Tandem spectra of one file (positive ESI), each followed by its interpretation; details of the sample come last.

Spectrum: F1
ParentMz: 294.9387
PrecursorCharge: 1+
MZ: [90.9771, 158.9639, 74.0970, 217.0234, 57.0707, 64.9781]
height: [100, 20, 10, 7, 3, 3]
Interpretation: Likely inorganic or metal-containing ion. It comes off at 13.0 min.

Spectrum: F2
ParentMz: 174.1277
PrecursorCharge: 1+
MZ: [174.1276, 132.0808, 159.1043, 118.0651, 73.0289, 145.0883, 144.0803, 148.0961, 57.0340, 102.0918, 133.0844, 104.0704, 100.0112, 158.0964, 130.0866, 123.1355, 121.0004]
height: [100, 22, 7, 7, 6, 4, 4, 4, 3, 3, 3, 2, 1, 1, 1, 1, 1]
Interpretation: Ion C12H16N+, likely [M+H]+ of C12H15N; structure open. A better scan would help confirm this. It comes off at 13.0 min.
Ranked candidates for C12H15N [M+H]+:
  2,2,4-Trimethyl-1,2-dihydroquinoline, CC1=CC(C)(C)Nc2ccccc21 31%
  2,3,3a,4,5,6-hexahydro-1H-benzo[de]quinoline, c1cc2c3c(c1)NCCC3CCC2 3%
  something else 66%

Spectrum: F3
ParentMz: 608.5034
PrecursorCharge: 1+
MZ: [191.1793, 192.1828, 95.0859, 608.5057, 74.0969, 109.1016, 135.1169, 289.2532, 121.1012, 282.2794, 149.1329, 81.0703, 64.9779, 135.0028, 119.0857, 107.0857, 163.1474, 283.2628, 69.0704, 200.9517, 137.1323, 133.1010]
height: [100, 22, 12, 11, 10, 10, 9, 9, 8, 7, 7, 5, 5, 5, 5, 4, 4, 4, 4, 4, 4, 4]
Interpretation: Ion C40H66NO3+, likely [M+NH4]+ of C40H62O3; structure open. It comes off at 13.0 min.

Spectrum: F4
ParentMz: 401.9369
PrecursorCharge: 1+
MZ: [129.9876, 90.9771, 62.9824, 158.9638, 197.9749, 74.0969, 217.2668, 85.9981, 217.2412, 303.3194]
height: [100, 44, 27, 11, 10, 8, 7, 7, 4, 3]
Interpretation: Likely inorganic or metal-containing ion. It comes off at 13.0 min.

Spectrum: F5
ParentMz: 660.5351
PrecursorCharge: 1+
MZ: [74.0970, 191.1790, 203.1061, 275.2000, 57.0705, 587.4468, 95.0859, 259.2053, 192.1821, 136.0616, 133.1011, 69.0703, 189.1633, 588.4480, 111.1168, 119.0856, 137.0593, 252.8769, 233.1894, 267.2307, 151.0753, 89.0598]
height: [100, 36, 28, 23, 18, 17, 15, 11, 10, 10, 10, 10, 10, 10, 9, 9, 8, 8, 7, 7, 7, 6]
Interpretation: Small ions: 136.0616 C5H6N5+, 119.0856 C9H11+, 111.1168 C8H15+, 95.0859 C7H11+, 69.0703 C5H9+. It comes off at 13.0 min.

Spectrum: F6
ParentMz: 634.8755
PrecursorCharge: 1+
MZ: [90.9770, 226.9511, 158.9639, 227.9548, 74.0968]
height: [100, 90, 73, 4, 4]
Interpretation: Likely inorganic or metal-containing ion. It comes off at 13.0 min.

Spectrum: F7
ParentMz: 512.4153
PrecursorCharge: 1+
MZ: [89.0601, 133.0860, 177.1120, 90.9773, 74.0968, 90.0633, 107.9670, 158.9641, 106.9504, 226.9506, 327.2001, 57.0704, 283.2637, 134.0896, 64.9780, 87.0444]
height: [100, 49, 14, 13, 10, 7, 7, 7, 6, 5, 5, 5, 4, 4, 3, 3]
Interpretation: Assigned ions: 177.1120 C8H17O4+, 89.0601 C4H9O2+. [M+NH4]+ of C26H54O8; a weak lead is Dodecylheptaglycol, CCCCCCCCCCCCOCCOCCOCCOCCOCCOCCOCCO or something close to it. Likely class: Organooxygen compounds. It comes off at 13.1 min.
Ranked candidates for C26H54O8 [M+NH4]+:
  Dodecylheptaglycol, CCCCCCCCCCCCOCCOCCOCCOCCOCCOCCOCCO 58%
  something else 42%

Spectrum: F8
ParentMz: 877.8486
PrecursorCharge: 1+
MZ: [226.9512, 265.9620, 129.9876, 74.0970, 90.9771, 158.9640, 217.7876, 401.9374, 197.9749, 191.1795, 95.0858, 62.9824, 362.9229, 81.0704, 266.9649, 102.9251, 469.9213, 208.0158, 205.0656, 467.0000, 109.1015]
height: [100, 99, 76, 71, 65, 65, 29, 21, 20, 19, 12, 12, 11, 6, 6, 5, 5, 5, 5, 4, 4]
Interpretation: Small ions: 95.0858 C7H11+, 81.0704 C6H9+. It comes off at 13.0 min.

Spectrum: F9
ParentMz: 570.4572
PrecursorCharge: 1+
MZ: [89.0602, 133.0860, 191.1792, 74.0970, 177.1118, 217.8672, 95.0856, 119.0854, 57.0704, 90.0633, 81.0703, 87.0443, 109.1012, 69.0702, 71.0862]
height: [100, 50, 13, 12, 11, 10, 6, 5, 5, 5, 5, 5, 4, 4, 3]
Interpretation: Assigned ions: 191.1792 C14H23+, 177.1118 C8H17O4+, 95.0856 C7H11+, 89.0602 C4H9O2+. Best ion formula, uncertain: C29H64NO9+. Likely class: Organooxygen compounds. It comes off at 13.0 min.
Ranked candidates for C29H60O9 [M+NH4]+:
  CCCCCCCCCCCCCOCCOCCOCCOCCOCCOCCOCCOCCO 19%
  something else 81%

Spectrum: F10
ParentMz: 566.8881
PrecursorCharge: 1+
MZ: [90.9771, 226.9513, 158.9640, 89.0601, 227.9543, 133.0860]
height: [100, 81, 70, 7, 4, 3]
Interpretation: Likely inorganic or metal-containing ion. It comes off at 13.1 min.

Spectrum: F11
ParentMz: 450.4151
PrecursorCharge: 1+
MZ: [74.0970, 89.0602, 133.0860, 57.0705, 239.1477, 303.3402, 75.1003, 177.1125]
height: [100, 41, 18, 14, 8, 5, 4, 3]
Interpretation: Best ion formula, uncertain: C25H56NO5+. It comes off at 13.0 min.

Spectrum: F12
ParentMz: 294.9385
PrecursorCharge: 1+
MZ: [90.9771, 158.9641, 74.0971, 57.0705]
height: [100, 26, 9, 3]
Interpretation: Likely inorganic or metal-containing ion. It comes off at 13.1 min.

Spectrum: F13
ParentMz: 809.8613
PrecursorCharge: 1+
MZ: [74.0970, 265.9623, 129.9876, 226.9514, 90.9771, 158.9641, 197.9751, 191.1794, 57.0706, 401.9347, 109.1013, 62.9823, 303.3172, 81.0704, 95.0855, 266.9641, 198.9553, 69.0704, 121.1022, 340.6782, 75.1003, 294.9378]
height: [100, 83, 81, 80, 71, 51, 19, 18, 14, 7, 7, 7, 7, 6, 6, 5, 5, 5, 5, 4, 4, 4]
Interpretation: Small ions: 109.1013 C8H13+, 95.0855 C7H11+, 81.0704 C6H9+. It comes off at 13.0 min.

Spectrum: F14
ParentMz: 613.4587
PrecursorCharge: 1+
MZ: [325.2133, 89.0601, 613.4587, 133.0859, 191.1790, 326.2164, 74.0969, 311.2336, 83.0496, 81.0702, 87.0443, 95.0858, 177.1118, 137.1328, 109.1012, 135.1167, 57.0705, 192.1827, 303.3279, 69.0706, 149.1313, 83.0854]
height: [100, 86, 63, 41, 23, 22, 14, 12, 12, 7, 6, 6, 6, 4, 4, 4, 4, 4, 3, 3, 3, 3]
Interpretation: Ion C40H62NaO3+, likely [M+Na]+ of C40H62O3; structure open. Another ion of the same compound would help confirm this. It comes off at 13.0 min.

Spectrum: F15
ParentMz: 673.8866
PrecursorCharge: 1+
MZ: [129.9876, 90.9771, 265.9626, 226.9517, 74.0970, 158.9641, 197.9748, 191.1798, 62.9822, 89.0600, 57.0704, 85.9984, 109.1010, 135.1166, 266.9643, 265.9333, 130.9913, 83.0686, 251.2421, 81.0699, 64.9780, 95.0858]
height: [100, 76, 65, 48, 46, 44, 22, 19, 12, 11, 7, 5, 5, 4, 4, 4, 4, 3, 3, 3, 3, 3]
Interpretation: Likely inorganic or metal-containing ion. It comes off at 13.0 min.

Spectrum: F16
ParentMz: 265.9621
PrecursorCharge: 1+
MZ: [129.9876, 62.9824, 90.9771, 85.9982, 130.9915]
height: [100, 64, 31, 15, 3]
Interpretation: Likely inorganic or metal-containing ion. It comes off at 13.0 min.

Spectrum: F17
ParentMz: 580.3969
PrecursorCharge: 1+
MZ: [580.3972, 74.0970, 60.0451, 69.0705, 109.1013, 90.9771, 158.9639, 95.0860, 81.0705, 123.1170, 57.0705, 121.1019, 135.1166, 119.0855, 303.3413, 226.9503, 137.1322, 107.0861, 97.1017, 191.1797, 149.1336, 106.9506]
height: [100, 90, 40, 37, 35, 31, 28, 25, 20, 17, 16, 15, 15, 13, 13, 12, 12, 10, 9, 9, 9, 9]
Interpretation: Small ions: 137.1322 C10H17+, 123.1170 C9H15+, 119.0855 C9H11+, 109.1013 C8H13+, 95.0860 C7H11+. It comes off at 13.0 min.

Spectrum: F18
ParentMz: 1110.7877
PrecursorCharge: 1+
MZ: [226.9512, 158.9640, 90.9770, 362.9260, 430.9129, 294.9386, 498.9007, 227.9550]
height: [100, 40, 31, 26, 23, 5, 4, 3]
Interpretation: Reads as salt cluster ion (C16H12O28F6Na15+). It comes off at 12.9 min.

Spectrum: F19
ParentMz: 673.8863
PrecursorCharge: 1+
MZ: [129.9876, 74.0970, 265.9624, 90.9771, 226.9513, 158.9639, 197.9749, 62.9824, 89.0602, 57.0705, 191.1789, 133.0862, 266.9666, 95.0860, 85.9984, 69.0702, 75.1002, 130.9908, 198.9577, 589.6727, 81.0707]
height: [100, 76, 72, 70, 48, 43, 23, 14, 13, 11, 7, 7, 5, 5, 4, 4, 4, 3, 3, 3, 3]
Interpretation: Likely inorganic or metal-containing ion. A better scan would help confirm this. It comes off at 13.1 min.

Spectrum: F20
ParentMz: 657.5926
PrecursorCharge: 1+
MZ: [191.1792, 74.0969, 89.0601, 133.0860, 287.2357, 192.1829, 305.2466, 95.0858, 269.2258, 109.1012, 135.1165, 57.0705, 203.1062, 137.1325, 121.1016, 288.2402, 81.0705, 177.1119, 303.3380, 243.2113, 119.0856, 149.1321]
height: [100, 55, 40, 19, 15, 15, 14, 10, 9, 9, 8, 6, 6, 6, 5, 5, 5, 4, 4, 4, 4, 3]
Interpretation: Small ions: 137.1325 C10H17+, 109.1012 C8H13+, 95.0858 C7H11+, 89.0601 C4H9O2+, 74.0969 C4H12N+. Often a marker: 89.0601 (polyethylene glycol unit); isomers are possible. It comes off at 13.0 min.

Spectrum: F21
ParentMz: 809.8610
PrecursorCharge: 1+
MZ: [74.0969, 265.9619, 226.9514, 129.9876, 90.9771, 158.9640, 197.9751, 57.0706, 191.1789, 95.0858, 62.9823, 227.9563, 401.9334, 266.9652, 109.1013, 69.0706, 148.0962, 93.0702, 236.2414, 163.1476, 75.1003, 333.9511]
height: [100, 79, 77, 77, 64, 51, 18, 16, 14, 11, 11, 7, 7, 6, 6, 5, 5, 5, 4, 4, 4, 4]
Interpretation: Small ions: 109.1013 C8H13+, 95.0858 C7H11+, 74.0969 C4H12N+. It comes off at 13.1 min.

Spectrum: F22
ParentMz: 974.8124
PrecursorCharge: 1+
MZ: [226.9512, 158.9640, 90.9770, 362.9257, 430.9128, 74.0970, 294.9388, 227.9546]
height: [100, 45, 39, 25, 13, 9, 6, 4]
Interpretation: Reads as salt cluster ion (C14H10O24F6Na13+). It comes off at 13.0 min.

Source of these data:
Source given for the study: environmental samples
Instrument: Q Exactive HF
Preparation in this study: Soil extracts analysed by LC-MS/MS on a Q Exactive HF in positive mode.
Sample metadata: setting: forest; method: positive mode LC-MS/MS, Q Exactive HF; material: forest soil
Dataset: Tuebingen Forest Soil Meta-Metabolome
